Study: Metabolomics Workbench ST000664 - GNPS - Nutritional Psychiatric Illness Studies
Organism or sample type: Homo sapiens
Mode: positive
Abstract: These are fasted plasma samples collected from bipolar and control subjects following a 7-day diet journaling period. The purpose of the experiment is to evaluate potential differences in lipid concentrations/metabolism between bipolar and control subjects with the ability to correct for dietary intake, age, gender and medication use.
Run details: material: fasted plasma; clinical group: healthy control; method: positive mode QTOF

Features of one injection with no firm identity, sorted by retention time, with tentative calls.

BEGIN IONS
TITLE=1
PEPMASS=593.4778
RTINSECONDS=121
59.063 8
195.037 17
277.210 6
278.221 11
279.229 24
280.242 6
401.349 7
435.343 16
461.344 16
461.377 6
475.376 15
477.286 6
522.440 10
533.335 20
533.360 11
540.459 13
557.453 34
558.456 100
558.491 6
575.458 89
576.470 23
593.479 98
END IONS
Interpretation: Ion formula C36H65O6+; adduct and structure open. A better scan would help confirm this.

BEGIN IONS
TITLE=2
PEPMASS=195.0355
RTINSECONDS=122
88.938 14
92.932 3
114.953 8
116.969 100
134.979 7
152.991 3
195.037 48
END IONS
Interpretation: Reads as inorganic or metal-containing ion. Estimated probability 0.80.

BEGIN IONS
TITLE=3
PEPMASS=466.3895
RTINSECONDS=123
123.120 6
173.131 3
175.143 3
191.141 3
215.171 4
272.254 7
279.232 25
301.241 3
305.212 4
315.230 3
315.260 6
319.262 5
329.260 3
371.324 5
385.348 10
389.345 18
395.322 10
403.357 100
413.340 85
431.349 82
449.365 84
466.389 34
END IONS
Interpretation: A weak lead: FA 28:4;O2, C28H48O4, [M+NH4]+. Estimated probability 0.58.
Peaks: 466.389 = precursor | 449.365 = C28H49O4+ (NH3 lost) | 413.340 = C28H45O2+ (2 H2O + NH3 lost) | 403.357 = C27H47O2+ (CH5NO2 lost) | 389.345 = C26H45O2+ (C2H7NO2 lost) | 385.348 = C27H45O+ (CH7NO3 lost) | 319.262 = C21H35O2+ (C7H17NO2 lost) | 279.232 = C18H31O2+ (C10H21NO2 lost)

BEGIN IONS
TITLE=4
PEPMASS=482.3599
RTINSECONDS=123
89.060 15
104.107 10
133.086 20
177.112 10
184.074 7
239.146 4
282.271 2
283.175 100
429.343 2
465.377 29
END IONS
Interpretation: Tentative composition C24H53NO6P+.

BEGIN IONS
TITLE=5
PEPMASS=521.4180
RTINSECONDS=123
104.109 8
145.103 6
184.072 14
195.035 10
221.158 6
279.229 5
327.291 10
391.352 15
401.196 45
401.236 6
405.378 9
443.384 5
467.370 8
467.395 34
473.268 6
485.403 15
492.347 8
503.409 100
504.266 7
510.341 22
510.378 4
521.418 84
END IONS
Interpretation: Tentative composition C32H57O5+. Estimated probability 0.60.
Possible structures for C32H56O5 [M+H]+ (probability): 0.38 CCCCCCCCOC(=O)CCC(C)C1CCC2C3C(O)CC4CC(O)CCC4(C)C3CC(O)C12C | 0.04 CC(C)CCCCCOC(=O)CCC(C)C1CCC2C3C(O)CC4CC(O)CCC4(C)C3CC(O)C12C | 0.58 something else
Peaks: 521.418 = precursor | 503.409 = C32H55O4+ (H2O lost) | 485.403 = C32H53O3+ (2 H2O lost) | 467.370 = C28H51O5+ (C4H6 lost) | 327.291 = C20H39O3+ (C12H18O2 lost) | 184.072 = C9H12O4+•

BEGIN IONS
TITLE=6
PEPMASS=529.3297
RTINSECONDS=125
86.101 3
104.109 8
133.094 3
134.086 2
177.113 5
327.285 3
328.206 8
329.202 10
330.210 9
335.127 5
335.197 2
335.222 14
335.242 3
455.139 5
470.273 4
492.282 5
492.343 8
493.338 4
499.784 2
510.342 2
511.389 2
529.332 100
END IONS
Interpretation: Unknown.

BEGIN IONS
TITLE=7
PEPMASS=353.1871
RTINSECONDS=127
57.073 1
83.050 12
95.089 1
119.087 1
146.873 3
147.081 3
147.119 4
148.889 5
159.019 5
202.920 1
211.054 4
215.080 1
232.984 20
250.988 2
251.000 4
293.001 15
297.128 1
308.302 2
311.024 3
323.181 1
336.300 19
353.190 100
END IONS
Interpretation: Low-mass fragments fit 119.087 C9H11+, 83.050 C5H7O+.

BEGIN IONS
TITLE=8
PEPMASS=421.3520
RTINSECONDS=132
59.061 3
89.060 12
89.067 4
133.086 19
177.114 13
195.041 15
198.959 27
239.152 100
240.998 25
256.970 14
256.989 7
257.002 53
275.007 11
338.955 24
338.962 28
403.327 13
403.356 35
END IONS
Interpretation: Tentative composition C23H49O6+. A better scan would help confirm this.

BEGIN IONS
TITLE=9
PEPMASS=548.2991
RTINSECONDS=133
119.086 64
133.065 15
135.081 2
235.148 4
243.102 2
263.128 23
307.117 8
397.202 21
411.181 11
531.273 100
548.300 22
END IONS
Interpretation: Likely formula C33H38O6 ([M+NH4]+, ion C33H42NO6+). Estimated probability 0.90.
Peaks: 548.300 = precursor | 531.273 = C33H39O6+ (NH3 lost) | 411.181 = C24H27O6+ (C9H15N lost) | 397.202 = C24H29O5+ (C9H13NO lost) | 307.117 = C16H19O6+ | 263.128 = C15H19O4+ | 235.148 = C18H19+ | 133.065 = C9H9O+ | 119.086 = C9H11+

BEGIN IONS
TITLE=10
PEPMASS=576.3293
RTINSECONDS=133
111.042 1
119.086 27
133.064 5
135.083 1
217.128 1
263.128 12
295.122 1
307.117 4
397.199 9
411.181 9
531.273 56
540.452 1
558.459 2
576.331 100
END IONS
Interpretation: Precursor loses C2H7N to 531.273. Low-mass fragments fit 119.086 C9H11+.

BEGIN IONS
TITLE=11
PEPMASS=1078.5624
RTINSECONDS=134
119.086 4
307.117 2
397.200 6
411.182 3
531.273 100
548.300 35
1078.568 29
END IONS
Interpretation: Tentative composition C66H80NO12+. Another ion of the same compound would help confirm this. Much of the strong signal is not assigned to this ion.

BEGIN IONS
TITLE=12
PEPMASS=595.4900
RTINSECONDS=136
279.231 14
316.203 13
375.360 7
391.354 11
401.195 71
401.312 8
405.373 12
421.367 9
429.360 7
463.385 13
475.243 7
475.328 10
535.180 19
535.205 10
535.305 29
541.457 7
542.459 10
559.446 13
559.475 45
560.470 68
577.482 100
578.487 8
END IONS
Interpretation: Likely formula C36H66O6 ([M+H]+, ion C36H67O6+).

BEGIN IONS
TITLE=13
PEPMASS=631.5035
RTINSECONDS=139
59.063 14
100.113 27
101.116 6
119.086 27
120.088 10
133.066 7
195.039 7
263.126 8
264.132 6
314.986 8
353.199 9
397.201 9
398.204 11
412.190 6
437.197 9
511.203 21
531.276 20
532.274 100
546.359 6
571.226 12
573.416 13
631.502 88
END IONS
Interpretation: Tentative composition C38H67N2O5+. Another ion of the same compound would help confirm this.

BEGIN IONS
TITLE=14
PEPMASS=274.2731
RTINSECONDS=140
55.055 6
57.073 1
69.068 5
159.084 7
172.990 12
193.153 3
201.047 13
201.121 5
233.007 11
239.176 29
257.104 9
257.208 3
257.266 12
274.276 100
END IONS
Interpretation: Tentative composition C16H36NO2+. A better scan would help confirm this.

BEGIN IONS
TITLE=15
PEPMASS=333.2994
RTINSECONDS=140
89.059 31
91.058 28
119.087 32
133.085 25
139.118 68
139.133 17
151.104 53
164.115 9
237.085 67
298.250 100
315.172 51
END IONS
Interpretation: Tentative composition C19H41O4+. A better scan would help confirm this.

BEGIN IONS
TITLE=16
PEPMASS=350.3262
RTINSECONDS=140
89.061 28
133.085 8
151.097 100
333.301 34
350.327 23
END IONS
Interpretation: [M+NH4]+ of C19H40O4; a weak lead is 2-[2-(2-tridecoxyethoxy)ethoxy]ethanol, CCCCCCCCCCCCCOCCOCCOCCO or something close to it. Class: Organooxygen compounds. Estimated probability 0.51.
Possible structures for C19H40O4 [M+NH4]+ (probability): 0.51 2-[2-(2-tridecoxyethoxy)ethoxy]ethanol, CCCCCCCCCCCCCOCCOCCOCCO | 0.49 something else
Peaks: 350.327 = precursor | 333.301 = C19H41O4+ (NH3 lost) | 151.097 = C6H15O4+ (C13H29N lost)

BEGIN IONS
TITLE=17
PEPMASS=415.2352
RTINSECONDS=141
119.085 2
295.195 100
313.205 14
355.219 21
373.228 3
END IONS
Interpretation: Tentative formulas, best first: C18H41O6P2+ (90% of fragment height).

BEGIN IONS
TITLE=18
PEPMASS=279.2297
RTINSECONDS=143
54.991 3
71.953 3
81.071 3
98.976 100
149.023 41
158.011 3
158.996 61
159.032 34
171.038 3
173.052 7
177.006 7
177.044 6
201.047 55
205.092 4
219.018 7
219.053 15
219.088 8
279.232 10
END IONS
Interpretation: Tentative composition C18H31O2+. This spectrum alone may not be enough to confirm it. Much of the strong signal is not assigned to this ion.

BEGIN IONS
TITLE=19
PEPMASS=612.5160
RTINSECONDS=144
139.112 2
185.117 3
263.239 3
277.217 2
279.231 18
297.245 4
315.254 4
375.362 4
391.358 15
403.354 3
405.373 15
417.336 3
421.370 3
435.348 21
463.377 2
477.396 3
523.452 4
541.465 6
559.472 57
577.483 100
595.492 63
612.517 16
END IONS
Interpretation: Likely formula C36H66O6 ([M+NH4]+, ion C36H70NO6+). Estimated probability 0.86.
Peaks: 612.517 = precursor | 595.492 = C36H67O6+ (NH3 lost) | 577.483 = C36H65O5+ (H2O + NH3 lost) | 559.472 = C36H63O4+ (2 H2O + NH3 lost) | 541.465 = C36H61O3+ (H9NO3 lost) | 405.373 = C27H49O2+ | 391.358 = C26H47O2+ | 375.362 = C26H47O+ | 279.231 = C18H31O2+

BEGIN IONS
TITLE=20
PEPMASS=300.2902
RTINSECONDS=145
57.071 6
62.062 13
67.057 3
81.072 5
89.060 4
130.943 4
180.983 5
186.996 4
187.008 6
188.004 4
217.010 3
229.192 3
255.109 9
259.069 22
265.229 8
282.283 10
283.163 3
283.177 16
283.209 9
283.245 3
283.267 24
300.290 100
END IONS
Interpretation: Tentative composition C18H38NO2+.

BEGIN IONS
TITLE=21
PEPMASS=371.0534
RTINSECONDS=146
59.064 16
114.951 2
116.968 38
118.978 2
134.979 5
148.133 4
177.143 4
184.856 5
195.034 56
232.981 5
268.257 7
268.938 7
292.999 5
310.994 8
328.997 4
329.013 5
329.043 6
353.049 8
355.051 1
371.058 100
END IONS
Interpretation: Reads as metal adduct ion. Estimated probability 0.78.

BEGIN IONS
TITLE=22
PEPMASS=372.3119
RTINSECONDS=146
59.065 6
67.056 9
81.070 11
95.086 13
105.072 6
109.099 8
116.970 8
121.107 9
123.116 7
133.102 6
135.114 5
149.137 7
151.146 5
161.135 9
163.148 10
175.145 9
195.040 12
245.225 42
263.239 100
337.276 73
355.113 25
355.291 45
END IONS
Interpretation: A weak lead: MG 18:2, C21H38O4, [M+NH4]+. A better scan would help confirm this. Estimated probability 0.51.
Peaks: 337.276 = C21H37O3+ (H2O + NH3 lost) | 263.239 = C18H31O+ (C3H11NO3 lost) | 163.148 = C12H19+ | 133.102 = C10H13+ | 123.116 = C9H15+ | 95.086 = C7H11+ | 81.070 = C6H9+
